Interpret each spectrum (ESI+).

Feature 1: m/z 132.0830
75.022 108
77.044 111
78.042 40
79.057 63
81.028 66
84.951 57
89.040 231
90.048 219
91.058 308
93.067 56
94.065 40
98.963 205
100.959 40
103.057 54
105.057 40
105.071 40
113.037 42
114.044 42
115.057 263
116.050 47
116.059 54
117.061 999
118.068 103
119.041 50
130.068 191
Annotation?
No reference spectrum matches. No formula scored well. Neutral losses: NH3 to 115.057. Fragments with one fitting formula: 89.040 C7H5+. tR 5.8 min.

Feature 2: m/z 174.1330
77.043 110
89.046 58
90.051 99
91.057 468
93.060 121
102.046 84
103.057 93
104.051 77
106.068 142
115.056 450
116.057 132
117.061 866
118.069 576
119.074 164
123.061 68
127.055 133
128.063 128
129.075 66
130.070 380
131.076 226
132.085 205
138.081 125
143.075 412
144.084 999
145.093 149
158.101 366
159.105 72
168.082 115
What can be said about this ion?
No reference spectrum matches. No formula scored well. Neutral losses: C3H6 to 132.085, C4H8 to 118.069. tR 5.9 min.

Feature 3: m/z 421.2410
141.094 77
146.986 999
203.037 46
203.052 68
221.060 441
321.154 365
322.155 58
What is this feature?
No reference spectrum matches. No formula scored well. tR 5.9 min.

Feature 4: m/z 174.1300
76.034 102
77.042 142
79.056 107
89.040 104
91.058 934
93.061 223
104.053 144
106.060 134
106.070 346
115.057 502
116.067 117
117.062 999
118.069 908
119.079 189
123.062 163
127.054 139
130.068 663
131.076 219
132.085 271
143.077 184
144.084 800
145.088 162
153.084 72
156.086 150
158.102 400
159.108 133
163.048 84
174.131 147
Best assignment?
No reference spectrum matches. No formula scored well. Neutral losses: C3H9N to 115.057. Fragments with one fitting formula: 89.040 C7H5+. tR 5.9 min.

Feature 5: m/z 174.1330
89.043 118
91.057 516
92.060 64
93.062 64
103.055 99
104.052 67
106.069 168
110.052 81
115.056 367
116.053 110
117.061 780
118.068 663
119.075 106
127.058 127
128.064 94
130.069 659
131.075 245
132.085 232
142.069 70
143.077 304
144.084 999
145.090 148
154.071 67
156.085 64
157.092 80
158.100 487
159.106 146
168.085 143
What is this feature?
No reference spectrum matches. No formula scored well. Neutral losses: C3H6 to 132.085. tR 5.8 min.

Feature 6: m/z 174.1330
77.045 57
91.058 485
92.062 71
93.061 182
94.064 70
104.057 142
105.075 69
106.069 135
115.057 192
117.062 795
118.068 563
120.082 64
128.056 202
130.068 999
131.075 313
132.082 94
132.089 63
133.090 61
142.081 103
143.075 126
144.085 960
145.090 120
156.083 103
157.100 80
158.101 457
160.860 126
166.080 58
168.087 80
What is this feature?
Tentative composition C9H20NS+. The call may need more than this one scan. tR 6.0 min.

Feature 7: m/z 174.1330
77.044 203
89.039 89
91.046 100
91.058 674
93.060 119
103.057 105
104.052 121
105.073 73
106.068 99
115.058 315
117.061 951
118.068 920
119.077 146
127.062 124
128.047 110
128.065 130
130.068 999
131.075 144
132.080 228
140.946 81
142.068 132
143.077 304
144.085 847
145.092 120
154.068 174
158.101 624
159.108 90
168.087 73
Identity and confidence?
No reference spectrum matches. No formula scored well. Neutral losses: C3H9N to 115.058. tR 6.0 min.

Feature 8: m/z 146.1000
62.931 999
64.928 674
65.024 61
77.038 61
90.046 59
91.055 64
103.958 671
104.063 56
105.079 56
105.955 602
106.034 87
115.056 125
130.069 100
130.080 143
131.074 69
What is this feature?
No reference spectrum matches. No formula scored well. Neutral losses: CH5N to 115.056. tR 5.9 min.

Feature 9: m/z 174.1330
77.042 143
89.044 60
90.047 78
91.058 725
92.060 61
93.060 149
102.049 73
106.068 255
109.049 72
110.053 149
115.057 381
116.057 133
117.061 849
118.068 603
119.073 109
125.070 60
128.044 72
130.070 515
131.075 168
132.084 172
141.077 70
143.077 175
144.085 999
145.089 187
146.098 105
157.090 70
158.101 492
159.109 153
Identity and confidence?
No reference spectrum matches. Ranked ion formulas (unconfirmed): C9H20NS+ (53% of fragment height). tR 5.9 min.

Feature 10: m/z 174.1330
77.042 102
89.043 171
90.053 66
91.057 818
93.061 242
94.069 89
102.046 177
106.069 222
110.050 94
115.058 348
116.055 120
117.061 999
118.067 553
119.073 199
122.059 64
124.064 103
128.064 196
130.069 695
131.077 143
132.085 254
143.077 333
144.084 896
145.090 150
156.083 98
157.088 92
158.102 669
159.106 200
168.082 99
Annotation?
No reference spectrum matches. No formula scored well. Neutral losses: C3H6 to 132.085, C3H9N to 115.058, C5H8 to 106.069. tR 5.9 min.

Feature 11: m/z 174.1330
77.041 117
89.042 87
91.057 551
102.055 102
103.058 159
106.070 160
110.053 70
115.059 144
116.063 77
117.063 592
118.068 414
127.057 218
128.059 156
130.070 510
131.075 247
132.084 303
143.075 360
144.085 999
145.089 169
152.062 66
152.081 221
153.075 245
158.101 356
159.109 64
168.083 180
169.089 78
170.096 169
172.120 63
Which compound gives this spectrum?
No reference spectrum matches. No formula scored well. Neutral losses: C3H9N to 115.059, C5H8 to 106.070. tR 6.0 min.

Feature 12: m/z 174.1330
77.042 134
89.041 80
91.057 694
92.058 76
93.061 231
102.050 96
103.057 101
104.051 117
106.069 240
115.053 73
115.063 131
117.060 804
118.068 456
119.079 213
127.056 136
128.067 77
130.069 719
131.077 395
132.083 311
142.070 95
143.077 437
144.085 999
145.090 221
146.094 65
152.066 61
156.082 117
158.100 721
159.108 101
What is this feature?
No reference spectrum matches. No formula scored well. Neutral losses: C5H8 to 106.069. tR 5.9 min.

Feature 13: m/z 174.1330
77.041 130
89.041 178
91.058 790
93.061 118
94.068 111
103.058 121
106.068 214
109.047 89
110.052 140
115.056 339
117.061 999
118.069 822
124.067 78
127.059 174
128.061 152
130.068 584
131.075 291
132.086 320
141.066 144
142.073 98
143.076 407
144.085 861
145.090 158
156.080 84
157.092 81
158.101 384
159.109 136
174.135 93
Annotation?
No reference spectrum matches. No formula scored well. Neutral losses: C3H6 to 132.086, C4H8 to 118.069. tR 5.9 min.

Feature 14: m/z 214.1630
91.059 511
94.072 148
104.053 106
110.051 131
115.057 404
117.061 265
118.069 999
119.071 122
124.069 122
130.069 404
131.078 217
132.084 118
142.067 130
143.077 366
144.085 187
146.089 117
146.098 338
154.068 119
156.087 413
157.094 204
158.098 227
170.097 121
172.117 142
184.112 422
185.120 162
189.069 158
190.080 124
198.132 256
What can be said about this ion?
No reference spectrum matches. No formula scored well. Neutral losses: C3H6 to 172.117. tR 5.8 min.

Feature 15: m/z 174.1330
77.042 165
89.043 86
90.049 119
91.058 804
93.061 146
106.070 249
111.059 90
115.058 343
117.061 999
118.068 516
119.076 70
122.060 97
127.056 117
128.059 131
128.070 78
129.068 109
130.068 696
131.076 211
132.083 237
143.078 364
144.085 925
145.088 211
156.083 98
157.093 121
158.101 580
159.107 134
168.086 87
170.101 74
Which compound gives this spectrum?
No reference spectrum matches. No formula scored well. Neutral losses: C3H9N to 115.058, C5H8 to 106.070. tR 5.8 min.

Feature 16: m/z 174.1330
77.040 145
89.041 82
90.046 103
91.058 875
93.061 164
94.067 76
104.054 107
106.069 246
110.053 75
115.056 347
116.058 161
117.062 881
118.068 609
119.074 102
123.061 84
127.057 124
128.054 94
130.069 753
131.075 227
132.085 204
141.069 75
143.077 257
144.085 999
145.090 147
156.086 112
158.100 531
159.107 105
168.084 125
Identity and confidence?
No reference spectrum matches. Ranked ion formulas (unconfirmed): C9H20NS+ (57% of fragment height). Neutral losses: C3H6 to 132.085, C5H8 to 106.069. tR 5.8 min.

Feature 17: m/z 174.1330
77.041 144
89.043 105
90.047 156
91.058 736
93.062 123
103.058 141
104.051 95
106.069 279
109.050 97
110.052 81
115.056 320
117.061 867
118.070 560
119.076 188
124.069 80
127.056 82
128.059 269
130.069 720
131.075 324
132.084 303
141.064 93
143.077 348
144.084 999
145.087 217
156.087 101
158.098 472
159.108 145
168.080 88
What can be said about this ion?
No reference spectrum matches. No formula scored well. Neutral losses: C4H8 to 118.070, C5H8 to 106.069. tR 5.9 min.

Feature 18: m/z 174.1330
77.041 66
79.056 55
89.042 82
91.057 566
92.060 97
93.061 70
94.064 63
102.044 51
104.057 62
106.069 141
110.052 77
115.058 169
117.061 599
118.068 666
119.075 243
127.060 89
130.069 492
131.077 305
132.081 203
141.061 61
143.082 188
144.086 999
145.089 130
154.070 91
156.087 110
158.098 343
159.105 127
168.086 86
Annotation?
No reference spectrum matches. No formula scored well. Neutral losses: C3H9N to 115.058, C5H8 to 106.069. tR 5.9 min.

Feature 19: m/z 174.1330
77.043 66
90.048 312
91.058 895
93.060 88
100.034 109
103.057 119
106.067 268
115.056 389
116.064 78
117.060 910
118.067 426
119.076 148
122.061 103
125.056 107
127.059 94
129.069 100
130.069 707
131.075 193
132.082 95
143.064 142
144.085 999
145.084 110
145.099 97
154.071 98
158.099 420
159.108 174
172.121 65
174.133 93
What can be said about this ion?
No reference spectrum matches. No formula scored well. tR 6.0 min.

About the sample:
Source: Bacillus velezensis
Instrument: Xevo G2 Q-Tof
Preparation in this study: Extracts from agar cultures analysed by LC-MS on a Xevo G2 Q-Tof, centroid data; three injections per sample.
Sample metadata: treatment: monoculture (no co-culture partner); medium: PDA
Project: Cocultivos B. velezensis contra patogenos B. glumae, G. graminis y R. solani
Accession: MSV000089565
